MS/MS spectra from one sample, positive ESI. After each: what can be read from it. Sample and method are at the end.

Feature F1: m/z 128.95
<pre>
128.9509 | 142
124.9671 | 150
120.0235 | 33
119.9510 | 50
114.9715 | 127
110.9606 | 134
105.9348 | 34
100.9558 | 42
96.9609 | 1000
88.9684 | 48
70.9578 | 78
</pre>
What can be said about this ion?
Reads as inorganic or metal-containing ion. tR 6.0 min.

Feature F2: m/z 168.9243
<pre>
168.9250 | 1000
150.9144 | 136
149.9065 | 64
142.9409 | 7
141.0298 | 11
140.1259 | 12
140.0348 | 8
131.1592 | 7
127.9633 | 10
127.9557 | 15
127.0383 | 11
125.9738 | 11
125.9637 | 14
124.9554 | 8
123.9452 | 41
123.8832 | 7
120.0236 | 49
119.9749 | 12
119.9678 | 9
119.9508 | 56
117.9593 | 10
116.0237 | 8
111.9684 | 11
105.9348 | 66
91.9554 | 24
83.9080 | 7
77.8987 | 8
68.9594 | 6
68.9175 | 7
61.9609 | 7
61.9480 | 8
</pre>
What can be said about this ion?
Reads as inorganic or metal-containing ion. tR 6.1 min.

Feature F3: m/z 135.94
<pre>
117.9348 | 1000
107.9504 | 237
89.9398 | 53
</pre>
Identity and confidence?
Reads as inorganic or metal-containing ion. tR 6.2 min.

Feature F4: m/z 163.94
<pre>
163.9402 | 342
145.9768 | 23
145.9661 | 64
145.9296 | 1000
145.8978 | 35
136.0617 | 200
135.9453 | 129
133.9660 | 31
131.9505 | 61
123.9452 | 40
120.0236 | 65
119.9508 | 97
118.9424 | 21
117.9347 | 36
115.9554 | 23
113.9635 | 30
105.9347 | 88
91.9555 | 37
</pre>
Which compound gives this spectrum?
Reads as inorganic or metal-containing ion. tR 6.4 min.

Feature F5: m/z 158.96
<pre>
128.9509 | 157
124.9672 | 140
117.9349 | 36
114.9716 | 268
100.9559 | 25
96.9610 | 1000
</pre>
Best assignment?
Reads as inorganic or metal-containing ion. tR 6.6 min.

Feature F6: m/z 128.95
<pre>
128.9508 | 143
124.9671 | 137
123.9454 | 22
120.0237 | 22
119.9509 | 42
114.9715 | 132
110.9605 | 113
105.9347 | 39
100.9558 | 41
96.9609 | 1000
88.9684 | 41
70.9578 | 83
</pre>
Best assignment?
Reads as inorganic or metal-containing ion. tR 6.6 min.

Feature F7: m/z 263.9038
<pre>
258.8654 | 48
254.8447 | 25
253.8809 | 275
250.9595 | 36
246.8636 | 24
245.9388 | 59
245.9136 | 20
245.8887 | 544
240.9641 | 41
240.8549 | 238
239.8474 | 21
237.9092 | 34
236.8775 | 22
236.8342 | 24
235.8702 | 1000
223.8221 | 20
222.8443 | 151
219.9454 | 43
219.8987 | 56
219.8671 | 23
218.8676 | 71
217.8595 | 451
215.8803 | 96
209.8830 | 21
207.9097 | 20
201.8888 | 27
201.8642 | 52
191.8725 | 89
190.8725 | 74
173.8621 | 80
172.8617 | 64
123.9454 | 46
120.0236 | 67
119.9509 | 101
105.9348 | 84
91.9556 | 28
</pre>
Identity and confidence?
Reads as inorganic or metal-containing ion. tR 6.6 min.

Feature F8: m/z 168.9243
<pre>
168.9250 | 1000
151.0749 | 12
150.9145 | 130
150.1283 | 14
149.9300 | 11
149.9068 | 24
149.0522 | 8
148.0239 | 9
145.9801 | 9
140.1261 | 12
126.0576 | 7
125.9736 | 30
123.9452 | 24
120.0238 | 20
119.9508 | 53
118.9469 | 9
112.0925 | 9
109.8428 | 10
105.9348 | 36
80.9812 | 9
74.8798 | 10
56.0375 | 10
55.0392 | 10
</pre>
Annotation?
Reads as inorganic or metal-containing ion. tR 6.6 min.

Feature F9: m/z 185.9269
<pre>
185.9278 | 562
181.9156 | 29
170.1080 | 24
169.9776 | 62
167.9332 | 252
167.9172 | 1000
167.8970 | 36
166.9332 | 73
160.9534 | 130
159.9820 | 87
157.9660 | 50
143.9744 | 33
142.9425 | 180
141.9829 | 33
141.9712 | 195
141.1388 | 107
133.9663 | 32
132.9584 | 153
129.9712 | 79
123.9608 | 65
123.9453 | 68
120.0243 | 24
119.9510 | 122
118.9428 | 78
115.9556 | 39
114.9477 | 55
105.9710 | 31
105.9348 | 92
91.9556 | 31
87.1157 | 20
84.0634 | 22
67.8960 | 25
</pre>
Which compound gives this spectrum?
Reads as inorganic or metal-containing ion. tR 6.7 min.

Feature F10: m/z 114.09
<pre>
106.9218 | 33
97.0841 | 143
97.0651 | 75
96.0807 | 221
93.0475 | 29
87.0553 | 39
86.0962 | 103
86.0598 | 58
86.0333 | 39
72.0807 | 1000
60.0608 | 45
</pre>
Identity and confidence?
Small ions: 96.0807 C6H10N+, 86.0962 C5H12N+, 86.0598 C4H8NO+, 72.0807 C4H10N+. tR 6.9 min.

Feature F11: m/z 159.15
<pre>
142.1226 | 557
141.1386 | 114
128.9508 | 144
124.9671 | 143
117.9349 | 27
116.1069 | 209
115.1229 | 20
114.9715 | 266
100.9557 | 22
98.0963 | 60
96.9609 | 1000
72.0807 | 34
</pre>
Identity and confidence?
Small ions: 141.1386 C8H17N2+, 98.0963 C6H12N+. tR 7.1 min.

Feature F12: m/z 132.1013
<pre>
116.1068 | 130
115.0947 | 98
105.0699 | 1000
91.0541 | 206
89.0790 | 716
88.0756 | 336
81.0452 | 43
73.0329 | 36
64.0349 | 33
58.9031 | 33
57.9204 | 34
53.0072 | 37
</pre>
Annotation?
Small ions: 88.0756 C4H10NO+. tR 7.2 min.

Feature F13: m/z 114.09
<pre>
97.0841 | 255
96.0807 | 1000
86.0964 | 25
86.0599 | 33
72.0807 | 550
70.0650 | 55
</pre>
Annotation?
Small ions: 96.0807 C6H10N+, 72.0807 C4H10N+, 70.0650 C4H8N+. tR 7.5 min.

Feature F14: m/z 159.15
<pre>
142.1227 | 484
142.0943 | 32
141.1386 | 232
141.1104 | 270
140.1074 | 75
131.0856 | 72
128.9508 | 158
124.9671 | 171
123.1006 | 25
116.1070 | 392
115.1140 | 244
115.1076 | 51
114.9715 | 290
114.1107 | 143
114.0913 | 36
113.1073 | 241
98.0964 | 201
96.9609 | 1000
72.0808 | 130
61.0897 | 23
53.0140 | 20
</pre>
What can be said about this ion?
Small ions: 141.1386 C8H17N2+, 113.1073 C6H13N2+, 98.0964 C6H12N+, 72.0808 C4H10N+. tR 7.6 min.

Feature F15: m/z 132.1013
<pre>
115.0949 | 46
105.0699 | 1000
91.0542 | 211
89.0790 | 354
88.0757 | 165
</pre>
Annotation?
Small ions: 88.0757 C4H10NO+. tR 7.7 min.

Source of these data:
Source given for the study: environmental samples
Instrument: LTQ Orbitrap Velos Pro
Preparation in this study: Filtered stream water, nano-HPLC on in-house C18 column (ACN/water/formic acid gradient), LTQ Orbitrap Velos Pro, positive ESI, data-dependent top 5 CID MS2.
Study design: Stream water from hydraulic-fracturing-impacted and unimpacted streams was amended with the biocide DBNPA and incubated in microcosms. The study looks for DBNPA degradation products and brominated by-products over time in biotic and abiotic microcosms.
Material: stream water
Health: hydraulic fracturing unimpacted
Treatment: DBNPA biocide
Setting: West Elk stream
Microcosm type: abiotic
Time: day 21
Data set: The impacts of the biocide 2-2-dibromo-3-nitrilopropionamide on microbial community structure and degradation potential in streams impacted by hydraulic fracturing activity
